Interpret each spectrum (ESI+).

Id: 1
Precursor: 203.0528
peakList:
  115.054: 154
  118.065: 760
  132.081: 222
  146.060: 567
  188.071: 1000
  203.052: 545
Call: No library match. Formula: undetermined. By mass alone: 115.054 C9H7+. RT = 1.0 min

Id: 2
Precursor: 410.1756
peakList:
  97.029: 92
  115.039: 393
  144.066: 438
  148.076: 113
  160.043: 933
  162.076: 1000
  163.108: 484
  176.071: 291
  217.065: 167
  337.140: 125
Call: Likely magnesium adduct ion: MgC17H31O8Na+. RT = 1.3 min

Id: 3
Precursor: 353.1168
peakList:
  91.054: 425  # C7H7+
  100.040: 240  # C4H6NO2+
  114.038: 388  # C5H8NS+
  128.053: 1000  # C6H10NS+
  136.076: 112  # C8H10NO+
  160.043: 605  # C6H10NO2S+
  174.059: 412  # C7H12NO2S+
  217.065: 94  # C8H13N2O3S+
  309.127: 281  # C15H21N2O3S+ (CO2 lost)
  353.117: 77  # precursor
Call: [M+H]+ of C16H20N2O5S; best candidate, uncertain: Benzylpenicilloic acid, CC1(C)SC(C(NC(=O)Cc2ccccc2)C(=O)O)NC1C(=O)O. Likely class: Carboxylic acids and derivatives. RT = 1.3 min.
Chance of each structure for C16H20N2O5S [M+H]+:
Benzylpenicilloic acid, CC1(C)SC(C(NC(=O)Cc2ccccc2)C(=O)O)NC1C(=O)O 70%
CC1(C)C(C(=O)O)N2C(=O)C(NC(=O)Cc3ccccc3)C2[SH]1O 7%
not listed 23%

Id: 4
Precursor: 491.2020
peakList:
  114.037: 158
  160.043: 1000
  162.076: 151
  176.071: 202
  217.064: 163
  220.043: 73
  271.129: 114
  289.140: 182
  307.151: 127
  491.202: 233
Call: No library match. Formula: undetermined. By mass alone: 162.076 C6H12NO4+. RT = 1.4 min

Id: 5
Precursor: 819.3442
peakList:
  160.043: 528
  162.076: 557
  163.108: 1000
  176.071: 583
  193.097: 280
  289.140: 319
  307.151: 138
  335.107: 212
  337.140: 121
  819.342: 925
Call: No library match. Formula: undetermined. By mass alone: 163.108 C6H15N2O3+, 162.076 C6H12NO4+. RT = 1.5 min

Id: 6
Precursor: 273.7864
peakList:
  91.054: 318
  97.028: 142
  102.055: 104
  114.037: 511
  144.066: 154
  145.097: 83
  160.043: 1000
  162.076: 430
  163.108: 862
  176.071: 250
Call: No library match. Formula: undetermined. RT = 1.6 min

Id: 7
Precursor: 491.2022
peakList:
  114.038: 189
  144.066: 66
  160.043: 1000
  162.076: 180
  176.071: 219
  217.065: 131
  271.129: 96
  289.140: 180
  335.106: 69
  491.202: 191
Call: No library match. Candidate ion formulas, none certain: C25H35N2O4S2+ (91% of fragment height). By mass alone: 162.076 C6H12NO4+, 144.066 C6H10NO3+. RT = 1.9 min

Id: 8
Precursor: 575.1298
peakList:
  120.012: 133  # C3H6NO2S+
  122.027: 221  # C3H8NO2S+
  151.984: 532
  160.043: 568  # C6H10NO2S+
  176.071: 374  # C10H10NO2+
  195.025: 88
  217.065: 476
  241.031: 647
  416.095: 1000  # C16H22N3O6S2+
  575.129: 633  # precursor
Call: [M+H]+ of C22H30N4O8S3; probably CC1(C)SC(C(NC(=O)Cc2ccccc2)C(=O)NC(CSSCC(N)C(=O)O)C(=O)O)NC1C(=O)O or a near isomer. RT = 4.5 min.
Chance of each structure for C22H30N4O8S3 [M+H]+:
CC1(C)SC(C(NC(=O)Cc2ccccc2)C(=O)NC(CSSCC(N)C(=O)O)C(=O)O)NC1C(=O)O 77%
not listed 23%

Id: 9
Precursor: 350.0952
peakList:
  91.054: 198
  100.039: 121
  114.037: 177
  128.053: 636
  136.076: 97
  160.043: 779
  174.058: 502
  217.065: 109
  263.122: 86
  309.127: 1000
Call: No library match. Formula: undetermined. By mass alone: 136.076 C8H10NO+, 100.039 C4H6NO2+, 91.054 C7H7+. RT = 4.8 min

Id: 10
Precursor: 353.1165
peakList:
  91.054: 300  # C7H7+
  100.039: 183  # C4H6NO2+
  114.037: 261  # C5H8NS+
  128.053: 732  # C6H10NS+
  160.043: 888  # C6H10NO2S+
  174.059: 629  # C7H12NO2S+
  217.064: 136  # C8H13N2O3S+
  309.127: 1000  # C15H21N2O3S+ (CO2 lost)
  310.130: 204
  353.117: 305  # precursor
Call: [M+H]+ of C16H20N2O5S; best candidate, uncertain: Benzylpenicilloic acid, CC1(C)SC(C(NC(=O)Cc2ccccc2)C(=O)O)NC1C(=O)O. Likely class: Carboxylic acids and derivatives. RT = 4.8 min.
Chance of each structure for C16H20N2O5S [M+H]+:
Benzylpenicilloic acid, CC1(C)SC(C(NC(=O)Cc2ccccc2)C(=O)O)NC1C(=O)O 70%
CC1(C)C(C(=O)O)N2C(=O)C(NC(=O)Cc3ccccc3)C2[SH]1O 7%
not listed 23%

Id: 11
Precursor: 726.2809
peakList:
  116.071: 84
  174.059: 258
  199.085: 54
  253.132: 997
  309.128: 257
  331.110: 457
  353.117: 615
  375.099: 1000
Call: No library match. Candidate ion formulas, none certain: C38H45N3NaO8S+ (100% of fragment height). By mass alone: 116.071 C5H10NO2+. RT = 4.9 min

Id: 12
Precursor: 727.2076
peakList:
  116.071: 96  # C5H10NO2+
  174.059: 280  # C7H12NO2S+
  199.085: 49
  253.131: 1000  # C14H18N2NaO+
  309.128: 220
  331.109: 417
  353.117: 500
  375.099: 921
Call: Ion formula probably C32H40N4NaO10S2+. This ion alone may not settle the call. RT = 4.9 min

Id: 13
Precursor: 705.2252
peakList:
  128.053: 106  # C6H10NS+
  160.043: 416  # C6H10NO2S+
  174.058: 396  # C7H12NO2S+
  177.102: 80  # C10H13N2O+
  217.064: 81
  263.121: 91  # C14H19N2OS+
  309.127: 467
  310.130: 81
  353.117: 1000
  354.119: 190
Call: Ion formula probably C32H41N4O10S2+. Likely class: Carboxylic acids and derivatives. RT = 5.0 min

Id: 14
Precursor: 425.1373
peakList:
  70.066: 51  # C4H8N+
  91.055: 151  # C7H7+
  114.037: 272  # C5H8NS+
  160.043: 1000  # C6H10NO2S+
  176.091: 138  # C7H14NO4+
  202.032: 110  # C11H8NOS+
  217.065: 241
  220.044: 162  # C11H10NO2S+
  263.146: 70  # C16H23OS+
  425.138: 159  # precursor
Call: Tentatively Furbucillin, CC(C)CC(OC(=O)c1ccco1)C(=O)NC1C(=O)N2C1SC(C)(C)C2C(=O)O or a related isomer (C19H24N2O7S, [M+H]+). A better scan would help confirm this. RT = 5.6 min.
Chance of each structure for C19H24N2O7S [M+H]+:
Furbucillin, CC(C)CC(OC(=O)c1ccco1)C(=O)NC1C(=O)N2C1SC(C)(C)C2C(=O)O 64%
not listed 36%

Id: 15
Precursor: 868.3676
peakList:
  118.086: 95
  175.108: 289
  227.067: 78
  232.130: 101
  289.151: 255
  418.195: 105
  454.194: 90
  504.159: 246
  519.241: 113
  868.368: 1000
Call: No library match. Formula: undetermined. By mass alone: 118.086 C5H12NO2+. RT = 5.6 min

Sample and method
Species: Mus musculus
Instrument: impact II
Preparation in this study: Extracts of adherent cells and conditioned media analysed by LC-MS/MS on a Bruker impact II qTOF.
Time: 24 h post exposure
Material: cells
Strain: LA-4
Treatment: exposed to B. thailandensis
Title: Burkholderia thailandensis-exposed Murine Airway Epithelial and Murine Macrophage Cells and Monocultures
